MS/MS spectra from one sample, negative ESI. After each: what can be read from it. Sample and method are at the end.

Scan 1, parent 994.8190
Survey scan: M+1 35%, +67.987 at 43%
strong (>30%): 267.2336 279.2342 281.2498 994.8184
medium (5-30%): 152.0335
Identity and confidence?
The ion is C59H113NO8P-. A better scan would help confirm this. Elutes at 20.0 min. Collision energy 30.

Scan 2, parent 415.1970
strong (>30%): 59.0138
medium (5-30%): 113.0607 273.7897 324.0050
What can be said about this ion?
Tentative composition C20H31O9-. The spectrum may be mixed. Elutes at 20.0 min. Collision energy 30.
Peaks:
  59.0138 = C2H3O2-
  113.0607 = C6H9O2-

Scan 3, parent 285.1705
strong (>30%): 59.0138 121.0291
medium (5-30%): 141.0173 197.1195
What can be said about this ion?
Tentative composition C15H25O5-. The spectrum may be mixed. Elutes at 20.0 min. Collision energy 30.
Peaks:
  59.0138 = C2H3O2-
  121.0291 = C7H5O2- (loss of C8H20O3)

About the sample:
Organism: Caenorhabditis elegans
MS platform: Thermo Orbitrap ID-X Tribrid
Material: whole worms (day 1 adults)
Medium: NGM plates with OP50, 51 mM NaCl
Method: negative mode lipidomics, C18
Genotype: osm-8(dr170) mutant
Time: day 1 adult
Run details: sample source: C.Elegans tissue
Data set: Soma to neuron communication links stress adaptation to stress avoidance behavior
